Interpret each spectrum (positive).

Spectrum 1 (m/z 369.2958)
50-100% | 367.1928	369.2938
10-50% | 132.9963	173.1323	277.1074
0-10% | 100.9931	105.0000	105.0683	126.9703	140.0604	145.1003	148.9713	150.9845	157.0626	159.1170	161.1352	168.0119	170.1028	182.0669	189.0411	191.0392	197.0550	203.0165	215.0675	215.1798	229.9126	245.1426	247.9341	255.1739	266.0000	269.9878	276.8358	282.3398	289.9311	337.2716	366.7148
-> Small ions: 170.1028 C6H12N5O+, 159.1170 C12H15+. RT 648 s.

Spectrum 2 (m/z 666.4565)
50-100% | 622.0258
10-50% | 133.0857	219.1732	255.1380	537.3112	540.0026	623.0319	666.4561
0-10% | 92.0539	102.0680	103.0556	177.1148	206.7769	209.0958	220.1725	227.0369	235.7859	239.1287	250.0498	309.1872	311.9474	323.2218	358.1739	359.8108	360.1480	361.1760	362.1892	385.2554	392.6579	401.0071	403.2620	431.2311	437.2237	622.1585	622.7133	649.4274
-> Small ions: 103.0556 C8H7+. RT 656 s.

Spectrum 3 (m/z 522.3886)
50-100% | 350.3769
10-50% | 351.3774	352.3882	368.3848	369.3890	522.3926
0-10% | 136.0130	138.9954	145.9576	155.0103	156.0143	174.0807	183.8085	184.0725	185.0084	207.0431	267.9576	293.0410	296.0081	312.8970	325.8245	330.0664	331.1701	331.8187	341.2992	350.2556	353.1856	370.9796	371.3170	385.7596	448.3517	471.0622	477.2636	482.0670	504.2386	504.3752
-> Tentatively the lipid LPE O-22:1 (C27H56NO6P, [M+H]+). RT 665 s.

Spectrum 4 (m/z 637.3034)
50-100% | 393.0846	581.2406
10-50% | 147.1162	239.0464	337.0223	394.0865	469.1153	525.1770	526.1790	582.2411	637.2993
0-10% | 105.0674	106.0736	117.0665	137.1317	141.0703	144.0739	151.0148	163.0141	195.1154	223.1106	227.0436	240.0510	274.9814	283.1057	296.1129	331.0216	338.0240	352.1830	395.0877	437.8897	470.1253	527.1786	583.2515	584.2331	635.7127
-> Tentative composition C33H51O8P2+. RT 704 s.
Ranked candidates for C33H50O8P2 [M+H]+: CC(C)(C)c1ccc(OP2(=O)OCC3(CO2)COP(=O)(Oc2ccc(C(C)(C)C)cc2C(C)(C)C)OC3)c(C(C)(C)C)c1 47% | something else 53%

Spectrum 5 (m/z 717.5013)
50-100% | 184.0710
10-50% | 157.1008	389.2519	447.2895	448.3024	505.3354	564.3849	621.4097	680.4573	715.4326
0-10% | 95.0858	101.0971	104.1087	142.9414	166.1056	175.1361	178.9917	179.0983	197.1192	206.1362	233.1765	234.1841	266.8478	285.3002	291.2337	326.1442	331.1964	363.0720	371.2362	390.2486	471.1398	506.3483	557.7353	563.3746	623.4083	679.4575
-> Small ions: 101.0971 C6H13O+, 95.0858 C7H11+. RT 729 s.

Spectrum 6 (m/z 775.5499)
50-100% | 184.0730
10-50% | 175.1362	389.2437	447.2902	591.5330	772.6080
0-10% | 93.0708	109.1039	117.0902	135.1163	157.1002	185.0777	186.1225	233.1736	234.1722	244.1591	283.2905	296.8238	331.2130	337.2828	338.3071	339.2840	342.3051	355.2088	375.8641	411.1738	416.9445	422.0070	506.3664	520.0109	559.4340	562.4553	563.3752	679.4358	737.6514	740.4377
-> Small ions: 93.0708 C7H9+. RT 756 s.

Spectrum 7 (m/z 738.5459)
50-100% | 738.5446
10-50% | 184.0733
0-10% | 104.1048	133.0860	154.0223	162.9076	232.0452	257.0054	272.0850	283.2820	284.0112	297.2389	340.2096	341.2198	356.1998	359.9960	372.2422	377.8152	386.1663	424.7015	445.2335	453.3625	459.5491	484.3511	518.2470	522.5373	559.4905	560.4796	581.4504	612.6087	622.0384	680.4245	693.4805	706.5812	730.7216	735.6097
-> Tentative composition C42H77NO7P+. A better scan would help confirm this. RT 760 s.

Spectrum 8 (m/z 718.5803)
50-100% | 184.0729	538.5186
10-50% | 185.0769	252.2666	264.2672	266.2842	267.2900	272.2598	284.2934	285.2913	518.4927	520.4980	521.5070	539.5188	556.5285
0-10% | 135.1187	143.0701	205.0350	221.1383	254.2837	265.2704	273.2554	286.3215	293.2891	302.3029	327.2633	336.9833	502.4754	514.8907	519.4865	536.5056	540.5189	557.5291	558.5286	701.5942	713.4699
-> Precursor loses C6H10O5 to 556.5285, C6H12O6 to 538.5186. RT 769 s.

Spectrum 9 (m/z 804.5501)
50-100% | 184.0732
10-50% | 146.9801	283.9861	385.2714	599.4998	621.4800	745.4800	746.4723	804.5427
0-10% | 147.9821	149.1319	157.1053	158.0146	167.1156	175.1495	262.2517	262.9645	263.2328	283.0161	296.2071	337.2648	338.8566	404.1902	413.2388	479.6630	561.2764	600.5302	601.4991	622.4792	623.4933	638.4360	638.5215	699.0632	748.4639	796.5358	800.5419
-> Precursor loses C3H9N to 745.4800. C46H79NO8P+; most likely C46H78NO8P as [M+H]+. No structure assigned. RT 784 s.

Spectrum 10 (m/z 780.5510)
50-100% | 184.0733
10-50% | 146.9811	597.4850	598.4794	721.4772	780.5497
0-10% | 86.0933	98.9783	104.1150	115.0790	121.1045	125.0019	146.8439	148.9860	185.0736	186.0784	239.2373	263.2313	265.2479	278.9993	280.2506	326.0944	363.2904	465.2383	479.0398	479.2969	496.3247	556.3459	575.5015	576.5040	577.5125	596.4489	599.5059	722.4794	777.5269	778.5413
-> Tentative composition C42H80NNaO8P+. RT 801 s.

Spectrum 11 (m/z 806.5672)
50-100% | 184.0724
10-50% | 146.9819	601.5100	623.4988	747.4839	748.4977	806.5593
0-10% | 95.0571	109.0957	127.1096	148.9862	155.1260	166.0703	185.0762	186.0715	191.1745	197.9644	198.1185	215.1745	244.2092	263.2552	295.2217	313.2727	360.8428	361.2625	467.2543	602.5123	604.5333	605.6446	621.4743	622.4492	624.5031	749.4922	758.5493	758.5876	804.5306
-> C46H81NO8P+; most likely C46H80NO8P as [M+H]+. No structure assigned. Likely class: Glycerophospholipids. RT 806 s.

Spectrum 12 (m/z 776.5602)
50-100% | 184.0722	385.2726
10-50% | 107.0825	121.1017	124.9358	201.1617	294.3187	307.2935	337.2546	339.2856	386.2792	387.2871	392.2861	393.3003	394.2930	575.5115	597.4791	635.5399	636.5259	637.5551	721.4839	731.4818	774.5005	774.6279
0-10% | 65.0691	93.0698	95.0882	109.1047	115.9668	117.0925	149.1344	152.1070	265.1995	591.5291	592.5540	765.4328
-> Tentative composition C45H79NO7P+. Likely class: Glycerophospholipids. RT 813 s.

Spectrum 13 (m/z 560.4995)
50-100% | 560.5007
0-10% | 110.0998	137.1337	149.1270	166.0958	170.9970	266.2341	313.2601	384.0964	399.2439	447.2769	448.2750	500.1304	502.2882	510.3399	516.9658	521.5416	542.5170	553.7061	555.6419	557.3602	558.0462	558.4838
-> Ion formula C34H67NNaO3+; adduct and structure open. Another ion of the same compound would help confirm this. RT 823 s.

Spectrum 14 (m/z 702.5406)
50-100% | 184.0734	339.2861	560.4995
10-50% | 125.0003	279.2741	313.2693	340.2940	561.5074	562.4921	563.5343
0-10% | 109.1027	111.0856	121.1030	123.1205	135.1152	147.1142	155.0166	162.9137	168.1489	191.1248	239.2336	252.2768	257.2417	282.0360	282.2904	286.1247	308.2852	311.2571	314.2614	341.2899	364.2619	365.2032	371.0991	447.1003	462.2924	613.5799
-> Ion formula C39H77NO7P+; adduct and structure open. RT 824 s.

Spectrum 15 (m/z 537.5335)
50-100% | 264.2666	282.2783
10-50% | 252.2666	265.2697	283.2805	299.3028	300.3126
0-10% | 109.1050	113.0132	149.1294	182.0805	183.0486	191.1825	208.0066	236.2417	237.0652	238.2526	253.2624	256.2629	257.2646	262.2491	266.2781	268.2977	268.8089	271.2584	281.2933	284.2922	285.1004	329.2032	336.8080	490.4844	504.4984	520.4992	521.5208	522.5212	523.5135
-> Ion formula C34H69N2O2+; adduct and structure open. A better scan would help confirm this. RT 837 s.

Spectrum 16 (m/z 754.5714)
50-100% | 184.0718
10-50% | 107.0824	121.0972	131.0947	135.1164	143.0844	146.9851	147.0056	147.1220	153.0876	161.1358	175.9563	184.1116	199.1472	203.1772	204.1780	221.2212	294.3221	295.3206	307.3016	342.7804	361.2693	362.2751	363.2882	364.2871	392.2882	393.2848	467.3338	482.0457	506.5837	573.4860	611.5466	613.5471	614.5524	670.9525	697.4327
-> Tentative composition C43H81NO7P+. RT 839 s.

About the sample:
Organism: Homo sapiens
Acquired on: maXis
Material: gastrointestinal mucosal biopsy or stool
Method: aqueous extract, maXis
Title: Human dataset
